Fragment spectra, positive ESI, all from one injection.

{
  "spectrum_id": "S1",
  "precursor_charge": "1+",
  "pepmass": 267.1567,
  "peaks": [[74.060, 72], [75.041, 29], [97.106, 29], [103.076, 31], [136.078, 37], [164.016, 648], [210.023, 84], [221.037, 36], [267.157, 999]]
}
Ion formula C13H24NaO4+; adduct and structure open. This ion alone may not settle the call. tR 3.0 min.

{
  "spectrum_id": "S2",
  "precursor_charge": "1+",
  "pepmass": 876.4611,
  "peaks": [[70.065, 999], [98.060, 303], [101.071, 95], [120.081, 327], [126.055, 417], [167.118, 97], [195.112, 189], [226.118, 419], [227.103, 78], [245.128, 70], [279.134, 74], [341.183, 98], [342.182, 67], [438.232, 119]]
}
Tentative composition C44H62N9O10+. Estimated probability 0.66. tR 3.0 min.
Peaks: 70.065 = C4H8N+; 98.060 = C5H8NO+; 101.071 = C4H9N2O+; 120.081 = C8H10N+; 126.055 = C6H8NO2+; 167.118 = C9H15N2O+; 195.112 = C8H13N5O+•; 226.118 = C10H16N3O3+; 227.103 = C10H15N2O4+; 245.128 = C14H17N2O2+; 342.182 = C19H24N3O3+

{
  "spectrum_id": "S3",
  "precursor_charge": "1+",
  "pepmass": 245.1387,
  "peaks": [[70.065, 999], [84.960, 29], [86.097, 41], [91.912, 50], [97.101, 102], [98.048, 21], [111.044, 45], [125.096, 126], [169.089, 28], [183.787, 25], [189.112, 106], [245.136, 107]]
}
Low-mass fragments fit 125.096 C8H13O+, 97.101 C7H13+, 70.065 C4H8N+. Often a marker: 70.065 (proline immonium); isomers are possible. tR 3.0 min.

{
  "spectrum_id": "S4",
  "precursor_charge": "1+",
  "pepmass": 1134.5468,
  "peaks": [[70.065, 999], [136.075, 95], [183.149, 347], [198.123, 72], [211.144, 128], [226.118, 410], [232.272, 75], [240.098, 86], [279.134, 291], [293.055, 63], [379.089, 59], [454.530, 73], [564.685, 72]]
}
Tentative composition C54H76N11O16+. Estimated probability 0.61. tR 3.0 min.
Peaks: 70.065 = C4H8N+; 136.075 = C8H10NO+; 183.149 = C10H19N2O+; 211.144 = C11H19N2O2+; 226.118 = C10H16N3O3+; 240.098 = C10H14N3O4+; 279.134 = C14H19N2O4+

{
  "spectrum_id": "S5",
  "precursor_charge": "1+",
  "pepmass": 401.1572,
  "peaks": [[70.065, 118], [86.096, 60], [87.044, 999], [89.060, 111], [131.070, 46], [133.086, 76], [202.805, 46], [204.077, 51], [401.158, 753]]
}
Low-mass fragments fit 133.086 C6H13O3+, 89.060 C4H9O2+, 87.044 C4H7O2+, 86.096 C5H12N+, 70.065 C4H8N+. tR 3.1 min.

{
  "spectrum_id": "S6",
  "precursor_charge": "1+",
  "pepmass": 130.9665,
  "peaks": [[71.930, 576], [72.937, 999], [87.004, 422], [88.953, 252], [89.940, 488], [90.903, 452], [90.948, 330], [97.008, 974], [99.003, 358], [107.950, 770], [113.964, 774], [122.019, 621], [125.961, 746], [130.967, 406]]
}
Likely iron adduct ion: FeC2H5NO2+. Estimated probability 0.97. tR 3.1 min.

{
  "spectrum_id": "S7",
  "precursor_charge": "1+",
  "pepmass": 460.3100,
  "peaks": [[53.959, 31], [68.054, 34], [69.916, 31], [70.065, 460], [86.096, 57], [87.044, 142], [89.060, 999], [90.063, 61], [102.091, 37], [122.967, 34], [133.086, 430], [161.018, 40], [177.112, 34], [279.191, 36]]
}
Tentative composition C20H46NO10+. Class: Organooxygen compounds. Estimated probability 0.88. tR 3.1 min.
Peaks: 87.044 = C4H7O2+; 89.060 = C4H9O2+; 133.086 = C6H13O3+

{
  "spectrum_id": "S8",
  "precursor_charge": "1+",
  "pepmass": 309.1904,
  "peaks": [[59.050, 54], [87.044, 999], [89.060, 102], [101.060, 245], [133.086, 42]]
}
Tentative composition C14H29O7+. This ion alone may not settle the call. Estimated probability 0.79. tR 3.1 min.
Peaks: 59.050 = C3H7O+; 87.044 = C4H7O2+; 89.060 = C4H9O2+; 101.060 = C5H9O2+; 133.086 = C6H13O3+

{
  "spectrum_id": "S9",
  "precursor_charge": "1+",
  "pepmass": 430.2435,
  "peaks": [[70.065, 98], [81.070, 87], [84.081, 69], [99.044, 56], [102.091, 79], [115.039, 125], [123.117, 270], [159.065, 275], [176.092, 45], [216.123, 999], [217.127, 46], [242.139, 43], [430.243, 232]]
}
[M+H]+ of C21H35NO8, probably COC(=O)CCC(=O)OCCN1C(C)(C)CC(OC(=O)CCC(=O)OC)CC1(C)C. Class: Carboxylic acids and derivatives. Estimated probability 0.78. tR 3.1 min.
Peaks: 70.065 = C4H8N+; 81.070 = C6H9+; 84.081 = C5H10N+ tetrahydropyridinium (piperidine type); 99.044 = C5H7O2+; 102.091 = C5H12NO+; 115.039 = C5H7O3+ (*C(=O)CCC(=O)OC); 123.117 = C9H15+; 159.065 = C7H11O4+ (*CCOC(=O)CCC(=O)OC); 176.092 = C7H14NO4+; 216.123 = C10H18NO4+; 242.139 = C12H20NO4+; 430.243 = C21H36NO8+ precursor
Structure candidates for C21H35NO8 [M+H]+, most likely first: COC(=O)CCC(=O)OCCN1C(C)(C)CC(OC(=O)CCC(=O)OC)CC1(C)C: 78%; other: 22%

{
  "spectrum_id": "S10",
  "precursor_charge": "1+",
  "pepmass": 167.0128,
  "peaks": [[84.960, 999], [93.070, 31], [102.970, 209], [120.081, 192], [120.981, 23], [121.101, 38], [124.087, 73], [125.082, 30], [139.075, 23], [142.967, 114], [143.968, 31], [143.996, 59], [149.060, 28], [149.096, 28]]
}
Likely calcium adduct ion: CaC5H7N2O2+. Estimated probability 0.86. tR 3.1 min.

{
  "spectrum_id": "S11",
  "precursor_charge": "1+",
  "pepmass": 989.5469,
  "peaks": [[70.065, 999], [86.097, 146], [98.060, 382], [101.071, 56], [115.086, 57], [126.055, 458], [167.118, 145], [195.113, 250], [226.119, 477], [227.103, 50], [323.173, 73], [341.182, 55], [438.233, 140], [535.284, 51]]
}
Tentative composition C50H73N10O11+. Estimated probability 0.58. tR 3.1 min.
Peaks: 70.065 = C4H8N+; 86.097 = C5H12N+; 98.060 = C5H8NO+; 101.071 = C4H9N2O+; 115.086 = C5H11N2O+; 126.055 = C6H8NO2+; 167.118 = C9H15N2O+; 195.113 = C10H15N2O2+; 226.119 = C10H16N3O3+; 227.103 = C10H15N2O4+; 323.173 = C16H19N8+

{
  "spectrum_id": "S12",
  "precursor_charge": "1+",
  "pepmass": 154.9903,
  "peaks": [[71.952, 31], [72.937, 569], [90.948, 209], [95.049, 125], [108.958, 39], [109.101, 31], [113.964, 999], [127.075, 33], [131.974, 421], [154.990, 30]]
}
Likely inorganic or metal-containing ion. Estimated probability 0.80. tR 3.1 min.

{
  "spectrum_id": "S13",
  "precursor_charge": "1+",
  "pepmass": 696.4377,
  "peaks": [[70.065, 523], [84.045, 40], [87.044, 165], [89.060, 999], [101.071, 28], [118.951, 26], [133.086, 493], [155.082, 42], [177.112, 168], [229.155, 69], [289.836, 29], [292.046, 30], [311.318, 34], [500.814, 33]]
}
Tentative composition C30H66NO16+. Estimated probability 0.67. tR 3.2 min.
Peaks: 87.044 = C4H7O2+; 89.060 = C4H9O2+; 133.086 = C6H13O3+; 177.112 = C8H17O4+

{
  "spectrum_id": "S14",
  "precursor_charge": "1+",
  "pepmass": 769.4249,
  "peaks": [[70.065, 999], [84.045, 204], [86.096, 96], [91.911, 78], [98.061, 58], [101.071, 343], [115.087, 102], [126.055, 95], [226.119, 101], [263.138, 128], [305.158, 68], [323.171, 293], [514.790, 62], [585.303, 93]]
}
C38H57N8O9+; most likely C38H56N8O9 as [M+H]+. No structure assigned. Class: Carboxylic acids and derivatives. Estimated probability 0.82. tR 3.2 min.
Peaks: 70.065 = C4H8N+; 84.045 = C4H6NO+; 86.096 = C5H12N+; 98.061 = C5H8NO+; 101.071 = C4H9N2O+; 115.087 = C5H11N2O+; 126.055 = C6H8NO2+; 226.119 = C10H16N3O3+; 585.303 = C29H41N6O7+

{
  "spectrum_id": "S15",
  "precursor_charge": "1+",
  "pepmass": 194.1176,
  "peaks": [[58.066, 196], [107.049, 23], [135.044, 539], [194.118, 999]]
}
Tentatively (4-carboxyphenyl)methyl-trimethylazanium, C[N+](C)(C)Cc1ccc(C(=O)O)cc1 (C11H16NO2, [M]+). Estimated probability 0.58. tR 3.2 min.
Peaks: 58.066 = C3H8N+; 107.049 = C7H7O+ loss of C4H9NO; 135.044 = C8H7O2+ loss of C3H9N; 194.118 = C11H16NO2+ precursor
Structure candidates for C11H16NO2 [M]+, most likely first: (4-carboxyphenyl)methyl-trimethylazanium, C[N+](C)(C)Cc1ccc(C(=O)O)cc1: 58%; (3-carboxyphenyl)methyl-trimethylazanium, C[N+](C)(C)Cc1cccc(C(=O)O)c1: 6%; other: 36%

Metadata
Sample origin: Homo sapiens
MS platform: Q Exactive
Time: 10:00 h
Material: saliva
Extract: 80% methanol
Title: SEED - Saliva Dataset
Keywords: saliva, human, SEED
